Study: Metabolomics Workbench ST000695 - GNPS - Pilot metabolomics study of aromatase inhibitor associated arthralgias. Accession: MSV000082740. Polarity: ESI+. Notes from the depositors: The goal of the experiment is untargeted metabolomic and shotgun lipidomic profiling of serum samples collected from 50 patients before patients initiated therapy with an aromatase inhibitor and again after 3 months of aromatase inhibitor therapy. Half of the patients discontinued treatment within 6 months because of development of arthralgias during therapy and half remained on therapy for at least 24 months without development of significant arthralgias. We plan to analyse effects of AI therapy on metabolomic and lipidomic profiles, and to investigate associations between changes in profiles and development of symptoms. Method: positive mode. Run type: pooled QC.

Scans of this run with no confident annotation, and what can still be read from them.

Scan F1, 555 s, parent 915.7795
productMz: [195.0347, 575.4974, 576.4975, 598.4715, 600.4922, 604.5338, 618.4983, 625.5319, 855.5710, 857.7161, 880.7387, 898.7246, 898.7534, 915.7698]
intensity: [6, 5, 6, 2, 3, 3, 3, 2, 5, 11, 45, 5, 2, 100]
Tentative composition C57H104NO7+. The selected precursor is its M+1 isotope peak.

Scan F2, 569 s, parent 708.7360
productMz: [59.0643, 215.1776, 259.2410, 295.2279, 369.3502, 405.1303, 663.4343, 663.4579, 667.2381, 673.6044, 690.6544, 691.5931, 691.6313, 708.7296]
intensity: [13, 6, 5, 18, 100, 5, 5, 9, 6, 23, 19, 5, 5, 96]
Formula candidates: C50H94N+ 0.28. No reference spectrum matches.

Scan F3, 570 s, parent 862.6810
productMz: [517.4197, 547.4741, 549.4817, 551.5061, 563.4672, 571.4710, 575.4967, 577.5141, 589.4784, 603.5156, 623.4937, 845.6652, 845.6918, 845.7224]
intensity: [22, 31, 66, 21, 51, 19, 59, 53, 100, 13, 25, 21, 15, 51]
Tentative composition C55H92NO6+.
Fragment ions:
  547.4741 C35H63O4+
  563.4672 C35H63O5+
  571.4710 C37H63O4+
  589.4784 C37H65O5+
  603.5156 C42H67O2+
  623.4937 C40H65NO4+•
  845.6652 C55H89O6+
  845.6918 C55H91NO5+•

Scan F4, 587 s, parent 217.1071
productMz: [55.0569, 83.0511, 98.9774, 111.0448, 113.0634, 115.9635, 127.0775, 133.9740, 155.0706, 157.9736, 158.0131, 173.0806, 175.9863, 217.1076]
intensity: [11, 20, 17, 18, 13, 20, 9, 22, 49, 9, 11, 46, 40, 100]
[M+H]+ of C10H16O5; probably Lactone G (AA-DEG), O=C1CCCCC(=O)OCCOCCO1 or a near isomer.

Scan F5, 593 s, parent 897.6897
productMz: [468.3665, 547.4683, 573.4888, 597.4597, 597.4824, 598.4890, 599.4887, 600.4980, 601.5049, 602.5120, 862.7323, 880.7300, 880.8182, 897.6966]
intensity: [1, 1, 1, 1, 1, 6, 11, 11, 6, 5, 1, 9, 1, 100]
Ion formula C57H94NaO6+; adduct and structure open. Another ion of the same compound would help confirm this.

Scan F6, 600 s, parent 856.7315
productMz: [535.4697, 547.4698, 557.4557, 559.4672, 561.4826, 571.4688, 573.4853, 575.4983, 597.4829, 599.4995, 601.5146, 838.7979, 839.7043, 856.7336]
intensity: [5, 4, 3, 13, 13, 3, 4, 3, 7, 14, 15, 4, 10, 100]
Ion formula C54H98NO6+; adduct and structure open.

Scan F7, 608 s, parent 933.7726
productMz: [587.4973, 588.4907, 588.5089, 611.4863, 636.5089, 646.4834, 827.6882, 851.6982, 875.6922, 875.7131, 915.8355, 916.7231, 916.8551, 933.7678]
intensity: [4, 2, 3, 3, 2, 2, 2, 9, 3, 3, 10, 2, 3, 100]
Tentative composition C60H102NO6+. The selected precursor is its M+1 isotope peak.

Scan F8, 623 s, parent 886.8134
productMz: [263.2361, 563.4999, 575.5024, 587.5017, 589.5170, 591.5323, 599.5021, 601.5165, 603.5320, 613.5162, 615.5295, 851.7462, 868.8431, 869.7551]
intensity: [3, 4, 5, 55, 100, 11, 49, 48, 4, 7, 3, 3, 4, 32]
No confident formula. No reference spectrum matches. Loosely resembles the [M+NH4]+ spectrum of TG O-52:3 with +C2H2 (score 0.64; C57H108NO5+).
